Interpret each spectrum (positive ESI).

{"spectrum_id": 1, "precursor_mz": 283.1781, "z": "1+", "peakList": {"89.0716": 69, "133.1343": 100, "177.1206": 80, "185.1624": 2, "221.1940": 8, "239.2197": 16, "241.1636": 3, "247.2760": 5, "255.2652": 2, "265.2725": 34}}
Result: By mass alone: 133.1343 C6H17N2O+, 89.0716 C3H9N2O+. Formula: undetermined. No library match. tR 145 s.

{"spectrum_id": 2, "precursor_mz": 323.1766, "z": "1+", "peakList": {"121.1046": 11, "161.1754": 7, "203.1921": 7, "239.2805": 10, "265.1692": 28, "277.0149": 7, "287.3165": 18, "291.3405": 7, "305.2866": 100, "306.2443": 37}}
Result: Best ion formula, uncertain: C20H23N2O2+. A better scan would help confirm this. Some main peaks are unassigned, so the spectrum may be mixed. tR 174 s.

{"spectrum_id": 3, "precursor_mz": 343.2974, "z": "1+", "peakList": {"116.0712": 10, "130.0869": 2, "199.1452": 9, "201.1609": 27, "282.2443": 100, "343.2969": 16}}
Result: Best ion formula, uncertain: C19H39N2O3+. tR 174 s.
Peaks: 343.2969 C19H39N2O3+ (precursor); 282.2443 C17H32NO2+ loss of C2H7NO; 201.1609 C10H21N2O2+; 199.1452 C10H19N2O2+; 116.0712 C5H10NO2+

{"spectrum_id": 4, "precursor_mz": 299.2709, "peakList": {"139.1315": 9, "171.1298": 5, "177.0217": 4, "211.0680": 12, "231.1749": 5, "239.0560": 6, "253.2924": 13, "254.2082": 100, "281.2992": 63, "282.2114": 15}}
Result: Best ion formula, uncertain: C17H35N2O2+. A better scan would help confirm this. Some main peaks are unassigned, so the spectrum may be mixed. tR 183 s.

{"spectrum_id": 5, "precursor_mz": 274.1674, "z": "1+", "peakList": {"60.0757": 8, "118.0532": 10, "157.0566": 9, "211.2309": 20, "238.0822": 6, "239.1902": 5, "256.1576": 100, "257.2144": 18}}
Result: Losses from the precursor: H2O to 256.1576. Formula: undetermined. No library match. tR 196 s.

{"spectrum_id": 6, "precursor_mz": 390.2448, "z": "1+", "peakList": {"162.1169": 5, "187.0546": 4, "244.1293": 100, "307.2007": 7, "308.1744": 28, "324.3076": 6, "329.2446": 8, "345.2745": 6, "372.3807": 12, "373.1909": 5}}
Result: Best ion formula, uncertain: C26H32NO2+. A better scan would help confirm this. Some main peaks are unassigned, so the spectrum may be mixed. tR 203 s.

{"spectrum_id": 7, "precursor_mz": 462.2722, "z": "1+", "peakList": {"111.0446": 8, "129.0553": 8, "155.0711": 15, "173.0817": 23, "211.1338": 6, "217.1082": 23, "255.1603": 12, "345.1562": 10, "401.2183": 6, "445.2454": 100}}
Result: Ion C22H40NO9+, likely [M+NH4]+ of C22H36O9; structure open. tR 214 s.
Peaks: 445.2454 C22H37O9+ loss of NH3; 401.2183 C20H33O8+ loss of C2H7NO; 345.1562 C16H25O8+; 255.1603 C14H23O4+; 217.1082 C10H17O5+; 211.1338 C12H19O3+; 173.0817 C8H13O4+; 155.0711 C8H11O3+; 129.0553 C6H9O3+; 111.0446 C6H7O2+

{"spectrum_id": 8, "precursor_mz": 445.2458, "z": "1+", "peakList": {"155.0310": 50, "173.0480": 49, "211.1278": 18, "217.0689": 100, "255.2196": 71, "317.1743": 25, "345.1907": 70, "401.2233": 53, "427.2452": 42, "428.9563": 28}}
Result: Best ion formula, uncertain: C22H37O9+. This ion alone may not settle the call. Some main peaks are unassigned, so the spectrum may be mixed. tR 217 s.

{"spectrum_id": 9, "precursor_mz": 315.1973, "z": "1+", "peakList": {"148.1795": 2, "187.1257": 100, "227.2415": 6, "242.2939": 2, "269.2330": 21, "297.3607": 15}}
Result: Best ion formula, uncertain: C20H27O3+. A better scan would help confirm this. Some main peaks are unassigned, so the spectrum may be mixed. tR 225 s.

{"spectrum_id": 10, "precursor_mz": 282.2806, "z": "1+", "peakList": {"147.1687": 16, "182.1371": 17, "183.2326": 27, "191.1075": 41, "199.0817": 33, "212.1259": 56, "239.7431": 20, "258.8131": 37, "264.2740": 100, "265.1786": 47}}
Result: Best ion formula, uncertain: C18H36NO+. Some main peaks are unassigned, so the spectrum may be mixed. tR 228 s.

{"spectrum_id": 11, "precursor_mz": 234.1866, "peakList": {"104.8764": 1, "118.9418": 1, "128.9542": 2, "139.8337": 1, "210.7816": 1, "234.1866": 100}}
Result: Best ion formula, uncertain: C15H24NO+. tR 230 s.

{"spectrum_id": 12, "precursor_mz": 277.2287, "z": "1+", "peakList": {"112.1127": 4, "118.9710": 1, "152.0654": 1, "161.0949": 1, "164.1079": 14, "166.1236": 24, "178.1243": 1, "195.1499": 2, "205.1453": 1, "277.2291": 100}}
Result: Best ion formula, uncertain: C17H29N2O+. tR 258 s.
Peaks: 277.2291 C17H29N2O+ (precursor); 195.1499 C11H19N2O+ loss of C6H10; 166.1236 C10H16NO+; 164.1079 C10H14NO+; 112.1127 C7H14N+

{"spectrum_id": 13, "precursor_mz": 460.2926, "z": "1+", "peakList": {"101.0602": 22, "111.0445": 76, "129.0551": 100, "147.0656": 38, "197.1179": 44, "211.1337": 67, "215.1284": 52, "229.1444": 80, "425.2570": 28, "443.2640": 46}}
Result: Tentatively CC1(C)COC(=O)CCCCC(=O)OCCCCCCOC(=O)CCCCC(=O)OC1 or a related isomer (C23H38O8, [M+NH4]+). tR 267 s.
Peaks: 425.2570 C23H37O7+ loss of H2O + NH3; 229.1444 C12H21O4+; 215.1284 C11H19O4+; 211.1337 C12H19O3+; 197.1179 C11H17O3+; 147.0656 C6H11O4+; 129.0551 C6H9O3+; 111.0445 C6H7O2+; 101.0602 C5H9O2+
Chance of each structure for C23H38O8 [M+NH4]+: 0.28 CC1(C)COC(=O)CCCCC(=O)OCCCCCCOC(=O)CCCCC(=O)OC1; 0.06 CC1(C)CCOC(=O)CCCCC(=O)OCC(C)(C)COC(=O)CCCCC(=O)OC1 (in silico); 0.66 not listed

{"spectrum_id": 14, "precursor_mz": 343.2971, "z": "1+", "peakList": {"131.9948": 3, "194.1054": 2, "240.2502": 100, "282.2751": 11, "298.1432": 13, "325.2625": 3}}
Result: Best ion formula, uncertain: C19H39N2O3+. Some main peaks are unassigned, so the spectrum may be mixed. tR 273 s.

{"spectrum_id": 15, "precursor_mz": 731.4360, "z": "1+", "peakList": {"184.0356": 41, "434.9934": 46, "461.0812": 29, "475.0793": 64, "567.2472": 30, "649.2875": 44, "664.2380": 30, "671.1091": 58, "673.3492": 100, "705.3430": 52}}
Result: Best ion formula, uncertain: C36H63N2O13+. This ion alone may not settle the call. Some main peaks are unassigned, so the spectrum may be mixed. tR 278 s.

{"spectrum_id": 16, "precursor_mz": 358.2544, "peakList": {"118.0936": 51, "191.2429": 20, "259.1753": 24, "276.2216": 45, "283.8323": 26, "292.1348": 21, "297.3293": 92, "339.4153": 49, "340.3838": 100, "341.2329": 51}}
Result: Best ion formula, uncertain: C26H32N+. A better scan would help confirm this. Some main peaks are unassigned, so the spectrum may be mixed. tR 281 s.

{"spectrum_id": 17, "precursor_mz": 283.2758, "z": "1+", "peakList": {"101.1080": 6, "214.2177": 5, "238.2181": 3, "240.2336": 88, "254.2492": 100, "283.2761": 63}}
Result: Ion C17H35N2O+, likely [M+H]+ of C17H34N2O; structure open. tR 313 s.
Peaks: 283.2761 C17H35N2O+ (precursor); 254.2492 C16H32NO+ loss of CH3N; 240.2336 C15H30NO+ loss of C2H5N; 214.2177 C13H28NO+ loss of C4H7N; 101.1080 C5H13N2+
Chance of each structure for C17H34N2O [M+H]+: 0.10 1-(1,4-diazepan-1-yl)dodecan-1-one, CCCCCCCCCCCC(=O)N1CCCNCC1; 0.04 N-methyl-N-pyrrolidin-3-yldodecanamide, CCCCCCCCCCCC(=O)N(C)C1CCNC1; 0.86 not listed

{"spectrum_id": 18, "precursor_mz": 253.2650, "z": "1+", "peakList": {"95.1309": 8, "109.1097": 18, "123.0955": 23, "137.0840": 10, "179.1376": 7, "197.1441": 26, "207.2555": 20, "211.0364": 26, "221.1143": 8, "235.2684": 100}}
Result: Best ion formula, uncertain: C16H33N2+. This ion alone may not settle the call. Some main peaks are unassigned, so the spectrum may be mixed. tR 321 s.

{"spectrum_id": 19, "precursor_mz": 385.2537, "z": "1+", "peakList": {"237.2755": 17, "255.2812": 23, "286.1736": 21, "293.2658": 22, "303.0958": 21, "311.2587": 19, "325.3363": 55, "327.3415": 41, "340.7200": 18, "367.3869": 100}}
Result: Best ion formula, uncertain: C20H37N2O3S+. A better scan would help confirm this. Some main peaks are unassigned, so the spectrum may be mixed. tR 324 s.

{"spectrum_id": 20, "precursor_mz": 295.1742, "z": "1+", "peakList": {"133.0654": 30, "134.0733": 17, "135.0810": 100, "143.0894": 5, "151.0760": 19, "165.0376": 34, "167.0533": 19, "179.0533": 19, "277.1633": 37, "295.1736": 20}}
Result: Best ion formula, uncertain: C17H27O2S+. tR 325 s.
Peaks: 295.1736 C17H27O2S+ (precursor); 277.1633 C17H25OS+ loss of H2O; 179.0533 C10H11OS+; 167.0533 C9H11OS+; 165.0376 C9H9OS+; 151.0760 C9H11O2+; 143.0894 C8H15S+; 135.0810 C9H11O+; 134.0733 C9H10O+•; 133.0654 C9H9O+

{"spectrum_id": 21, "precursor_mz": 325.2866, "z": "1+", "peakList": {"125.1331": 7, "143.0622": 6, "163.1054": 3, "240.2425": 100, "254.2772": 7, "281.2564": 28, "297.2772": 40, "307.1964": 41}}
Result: Best ion formula, uncertain: C19H37N2O2+. tR 334 s.

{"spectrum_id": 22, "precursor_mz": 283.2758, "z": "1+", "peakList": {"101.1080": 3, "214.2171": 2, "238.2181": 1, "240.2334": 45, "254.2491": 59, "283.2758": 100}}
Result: Ion C17H35N2O+, likely [M+H]+ of C17H34N2O; structure open. tR 338 s.
Peaks: 283.2758 C17H35N2O+ (precursor); 254.2491 C16H32NO+ loss of CH3N; 240.2334 C15H30NO+ loss of C2H5N; 101.1080 C5H13N2+
Chance of each structure for C17H34N2O [M+H]+: 0.10 1-(1,4-diazepan-1-yl)dodecan-1-one, CCCCCCCCCCCC(=O)N1CCCNCC1; 0.04 N-methyl-N-pyrrolidin-3-yldodecanamide, CCCCCCCCCCCC(=O)N(C)C1CCNC1; 0.86 not listed

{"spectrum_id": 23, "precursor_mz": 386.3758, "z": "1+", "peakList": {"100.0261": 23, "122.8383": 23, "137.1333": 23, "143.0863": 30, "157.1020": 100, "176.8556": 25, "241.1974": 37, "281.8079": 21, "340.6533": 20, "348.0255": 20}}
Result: By mass alone: 157.1020 C12H13+, 143.0863 C11H11+, 137.1333 C10H17+. Formula: undetermined. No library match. tR 343 s.

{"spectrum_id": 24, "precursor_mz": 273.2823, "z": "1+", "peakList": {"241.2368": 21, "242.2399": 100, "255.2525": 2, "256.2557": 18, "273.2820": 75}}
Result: Losses from the precursor: NH3 to 256.2557, CH5N to 242.2399. Formula: undetermined. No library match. tR 344 s.

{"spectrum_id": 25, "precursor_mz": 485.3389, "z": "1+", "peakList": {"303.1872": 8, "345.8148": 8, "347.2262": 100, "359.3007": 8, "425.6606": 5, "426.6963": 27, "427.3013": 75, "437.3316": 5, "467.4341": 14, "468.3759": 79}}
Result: Best ion formula, uncertain: C29H45N2O4+. A better scan would help confirm this. Some main peaks are unassigned, so the spectrum may be mixed. tR 363 s.

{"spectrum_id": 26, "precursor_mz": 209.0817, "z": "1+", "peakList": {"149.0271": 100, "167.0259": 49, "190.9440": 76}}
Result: Best ion formula, uncertain: C11H13O4+. Some main peaks are unassigned, so the spectrum may be mixed. tR 374 s.

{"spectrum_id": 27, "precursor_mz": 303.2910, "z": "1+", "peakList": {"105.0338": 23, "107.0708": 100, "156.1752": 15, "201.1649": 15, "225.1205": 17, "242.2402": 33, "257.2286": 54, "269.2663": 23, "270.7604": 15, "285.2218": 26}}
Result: Best ion formula, uncertain: C18H39O3+. The call may need more than this one scan. tR 399 s.

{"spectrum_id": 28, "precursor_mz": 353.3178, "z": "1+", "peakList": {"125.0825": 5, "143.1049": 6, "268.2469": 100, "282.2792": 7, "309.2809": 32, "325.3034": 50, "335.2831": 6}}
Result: Ion formula C21H41N2O2+; adduct and structure open. A better scan would help confirm this. Some main peaks are unassigned, so the spectrum may be mixed. tR 423 s.

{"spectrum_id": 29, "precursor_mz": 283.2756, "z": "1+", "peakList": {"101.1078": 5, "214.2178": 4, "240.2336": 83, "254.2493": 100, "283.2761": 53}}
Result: Ion C17H35N2O+, likely [M+H]+ of C17H34N2O; structure open. tR 426 s.
Peaks: 283.2761 C17H35N2O+ (precursor); 254.2493 C16H32NO+ loss of CH3N; 240.2336 C15H30NO+ loss of C2H5N; 214.2178 C13H28NO+ loss of C4H7N; 101.1078 C5H13N2+
Chance of each structure for C17H34N2O [M+H]+: 0.10 1-(1,4-diazepan-1-yl)dodecan-1-one, CCCCCCCCCCCC(=O)N1CCCNCC1; 0.04 N-methyl-N-pyrrolidin-3-yldodecanamide, CCCCCCCCCCCC(=O)N(C)C1CCNC1; 0.86 not listed

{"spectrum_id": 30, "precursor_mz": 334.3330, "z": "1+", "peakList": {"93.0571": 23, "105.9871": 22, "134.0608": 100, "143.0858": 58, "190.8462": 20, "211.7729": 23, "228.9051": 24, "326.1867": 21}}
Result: Best ion formula, uncertain: C19H44NO3+. tR 431 s.

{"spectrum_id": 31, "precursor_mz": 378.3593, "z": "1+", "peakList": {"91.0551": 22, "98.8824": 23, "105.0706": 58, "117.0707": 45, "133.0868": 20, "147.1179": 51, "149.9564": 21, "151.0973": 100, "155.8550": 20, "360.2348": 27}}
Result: Best ion formula, uncertain: C21H48NO4+. This ion alone may not settle the call. tR 434 s.
Peaks: 151.0973 C6H15O4+; 147.1179 C11H15+; 105.0706 C8H9+; 91.0551 C7H7+

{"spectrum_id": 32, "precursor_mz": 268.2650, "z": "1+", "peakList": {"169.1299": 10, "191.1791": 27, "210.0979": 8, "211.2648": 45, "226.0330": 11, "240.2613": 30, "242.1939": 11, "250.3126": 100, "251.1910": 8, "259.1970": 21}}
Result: Best ion formula, uncertain: C17H34NO+. A better scan would help confirm this. Some main peaks are unassigned, so the spectrum may be mixed. tR 465 s.

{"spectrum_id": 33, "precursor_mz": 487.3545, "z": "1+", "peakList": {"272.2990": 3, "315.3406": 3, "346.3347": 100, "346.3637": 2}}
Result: Formula candidates: C29H47N2O4+ (67% of fragment height). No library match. tR 477 s.

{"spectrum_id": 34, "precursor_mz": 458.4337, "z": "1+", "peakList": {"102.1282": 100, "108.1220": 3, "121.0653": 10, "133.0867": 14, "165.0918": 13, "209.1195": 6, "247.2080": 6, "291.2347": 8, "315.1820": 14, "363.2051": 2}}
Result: By mass alone: 133.0867 C6H13O3+, 121.0653 C8H9O+, 102.1282 C6H16N+. Formula: undetermined. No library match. tR 480 s.

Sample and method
Organism or sample type: Homo sapiens
Instrument: LTQ Orbitrap Velos
Study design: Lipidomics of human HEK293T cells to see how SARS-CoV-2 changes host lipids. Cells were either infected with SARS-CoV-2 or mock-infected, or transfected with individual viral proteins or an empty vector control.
Strain: HEK293T
Material: cells
Time: 48 h
Data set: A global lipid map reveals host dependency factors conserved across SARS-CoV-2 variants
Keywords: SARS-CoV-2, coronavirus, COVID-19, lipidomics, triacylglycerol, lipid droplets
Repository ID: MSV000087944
